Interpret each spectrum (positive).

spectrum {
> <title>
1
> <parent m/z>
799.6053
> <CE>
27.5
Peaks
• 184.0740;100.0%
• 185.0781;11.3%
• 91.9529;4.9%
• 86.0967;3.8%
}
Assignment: Tentative composition C45H85NO8P+. Retention 687 s.

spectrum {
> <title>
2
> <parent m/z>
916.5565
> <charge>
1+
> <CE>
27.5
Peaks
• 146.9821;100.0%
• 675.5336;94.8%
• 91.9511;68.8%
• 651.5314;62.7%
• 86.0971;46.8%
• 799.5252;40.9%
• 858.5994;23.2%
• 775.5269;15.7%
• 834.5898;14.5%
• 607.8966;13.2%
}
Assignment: Small ions: 86.0971 C5H12N+. Possible markers: 86.0971 (leucine or isoleucine immonium). Retention 707 s.

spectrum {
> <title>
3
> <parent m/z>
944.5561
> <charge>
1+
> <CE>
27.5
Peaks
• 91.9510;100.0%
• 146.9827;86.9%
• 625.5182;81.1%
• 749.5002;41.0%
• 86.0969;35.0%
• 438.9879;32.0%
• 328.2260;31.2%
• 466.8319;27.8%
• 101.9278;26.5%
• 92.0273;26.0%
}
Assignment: Small ions: 86.0969 C5H12N+. Possible markers: 86.0969 (leucine or isoleucine immonium). Retention 720 s.

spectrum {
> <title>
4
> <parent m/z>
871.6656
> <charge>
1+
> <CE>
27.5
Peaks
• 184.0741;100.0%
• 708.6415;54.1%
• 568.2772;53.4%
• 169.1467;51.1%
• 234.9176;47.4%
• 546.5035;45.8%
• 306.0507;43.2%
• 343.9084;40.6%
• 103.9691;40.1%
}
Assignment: Tentatively the lipid SM 47:8;O2 (C52H91N2O6P, [M+H]+). A better scan would help confirm this. Retention 751 s.
Annotated peaks: 184.0741 = C5H15NO4P+

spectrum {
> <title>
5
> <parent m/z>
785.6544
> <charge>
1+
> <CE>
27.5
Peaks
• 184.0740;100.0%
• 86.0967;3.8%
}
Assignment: Ion C45H90N2O6P+, likely [M+H]+ of C45H89N2O6P; structure open. Class: Sphingolipids. Retention 757 s.
Annotated peaks: 184.0740 = C5H15NO4P+

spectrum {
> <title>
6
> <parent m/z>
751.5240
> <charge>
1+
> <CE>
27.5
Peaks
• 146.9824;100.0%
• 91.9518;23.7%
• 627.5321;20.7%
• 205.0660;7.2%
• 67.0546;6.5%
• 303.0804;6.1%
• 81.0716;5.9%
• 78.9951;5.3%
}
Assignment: Small ions: 67.0546 C5H7+. Candidate ion formulas, none certain: C41H77NaO8P+ 0.49. Retention 777 s.

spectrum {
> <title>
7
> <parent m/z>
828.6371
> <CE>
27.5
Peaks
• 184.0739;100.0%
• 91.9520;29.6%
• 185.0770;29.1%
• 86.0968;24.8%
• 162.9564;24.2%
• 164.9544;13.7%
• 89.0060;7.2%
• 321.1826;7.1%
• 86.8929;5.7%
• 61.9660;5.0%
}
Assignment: Tentative composition C47H89NO8P+. The spectrum may be mixed. Retention 780 s.

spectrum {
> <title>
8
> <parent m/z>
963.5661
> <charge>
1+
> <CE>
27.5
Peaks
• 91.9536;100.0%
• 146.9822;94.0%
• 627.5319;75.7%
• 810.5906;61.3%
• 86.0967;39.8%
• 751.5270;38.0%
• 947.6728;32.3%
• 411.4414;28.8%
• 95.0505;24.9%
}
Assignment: Small ions: 95.0505 C6H7O+, 86.0967 C5H12N+. Possible markers: 86.0967 (leucine or isoleucine immonium). Retention 788 s.

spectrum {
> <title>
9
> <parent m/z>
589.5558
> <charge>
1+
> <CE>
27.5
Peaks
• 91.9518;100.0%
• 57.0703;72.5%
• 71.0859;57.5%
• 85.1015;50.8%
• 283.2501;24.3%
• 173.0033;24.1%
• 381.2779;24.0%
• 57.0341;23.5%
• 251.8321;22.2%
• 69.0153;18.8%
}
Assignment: Small ions: 85.1015 C6H13+, 71.0859 C5H11+, 57.0703 C4H9+, 57.0341 C3H5O+. Retention 800 s.

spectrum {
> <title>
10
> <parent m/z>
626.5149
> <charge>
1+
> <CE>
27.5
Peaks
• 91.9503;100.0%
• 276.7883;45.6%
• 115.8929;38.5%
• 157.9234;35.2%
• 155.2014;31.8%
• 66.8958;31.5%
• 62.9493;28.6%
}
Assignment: Reads as inorganic or metal-containing ion. Retention 807 s.

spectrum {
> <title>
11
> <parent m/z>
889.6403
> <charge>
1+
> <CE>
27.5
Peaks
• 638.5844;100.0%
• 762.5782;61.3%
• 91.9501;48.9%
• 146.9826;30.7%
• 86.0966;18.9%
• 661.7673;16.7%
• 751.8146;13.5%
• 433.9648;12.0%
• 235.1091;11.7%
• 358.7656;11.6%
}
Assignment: Small ions: 86.0966 C5H12N+. Possible markers: 86.0966 (leucine or isoleucine immonium). Retention 832 s.

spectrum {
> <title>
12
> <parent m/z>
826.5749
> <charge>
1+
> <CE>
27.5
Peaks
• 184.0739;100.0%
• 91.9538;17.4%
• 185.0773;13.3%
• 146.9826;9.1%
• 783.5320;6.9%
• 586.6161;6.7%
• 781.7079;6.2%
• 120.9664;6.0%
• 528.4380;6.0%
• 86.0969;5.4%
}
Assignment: Tentatively the lipid PC 36:1 (C44H86NO8P, [M+K]+). Another ion of the same compound would help confirm this. The spectrum may be mixed. Retention 855 s.
Annotated peaks: 86.0969 = C5H12N+ | 783.5320 = C42H81KO8P+ (C2H5N lost)

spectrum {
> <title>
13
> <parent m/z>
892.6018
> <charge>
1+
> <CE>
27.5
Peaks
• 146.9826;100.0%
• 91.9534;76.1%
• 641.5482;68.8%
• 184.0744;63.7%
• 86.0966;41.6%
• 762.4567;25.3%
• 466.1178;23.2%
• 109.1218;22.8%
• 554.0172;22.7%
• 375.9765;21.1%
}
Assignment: Tentative composition C48H88NNaO10P+. Another ion of the same compound would help confirm this. Retention 858 s.
Annotated peaks: 86.0966 = C5H12N+ | 146.9826 = C2H5NaO4P+

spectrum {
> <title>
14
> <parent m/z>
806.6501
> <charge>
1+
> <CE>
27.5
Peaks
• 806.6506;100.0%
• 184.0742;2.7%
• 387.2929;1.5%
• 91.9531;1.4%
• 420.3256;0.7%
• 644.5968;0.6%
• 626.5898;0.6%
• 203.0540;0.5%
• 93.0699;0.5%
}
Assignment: Precursor loses C6H10O5 to 644.5968, C6H12O6 to 626.5898. Small ions: 93.0699 C7H9+. Retention 927 s.

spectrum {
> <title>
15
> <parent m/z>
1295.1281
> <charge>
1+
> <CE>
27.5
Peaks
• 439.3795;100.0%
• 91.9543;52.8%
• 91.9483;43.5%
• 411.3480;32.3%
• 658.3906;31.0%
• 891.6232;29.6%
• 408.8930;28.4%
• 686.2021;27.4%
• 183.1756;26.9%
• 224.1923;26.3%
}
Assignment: Composition C78H152NO12+; not identified further. Another ion of the same compound would help confirm this. Much of the strong signal is not assigned to this ion. Retention 986 s.

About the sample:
MS platform: Thermo Q Exactive Orbitrap
Study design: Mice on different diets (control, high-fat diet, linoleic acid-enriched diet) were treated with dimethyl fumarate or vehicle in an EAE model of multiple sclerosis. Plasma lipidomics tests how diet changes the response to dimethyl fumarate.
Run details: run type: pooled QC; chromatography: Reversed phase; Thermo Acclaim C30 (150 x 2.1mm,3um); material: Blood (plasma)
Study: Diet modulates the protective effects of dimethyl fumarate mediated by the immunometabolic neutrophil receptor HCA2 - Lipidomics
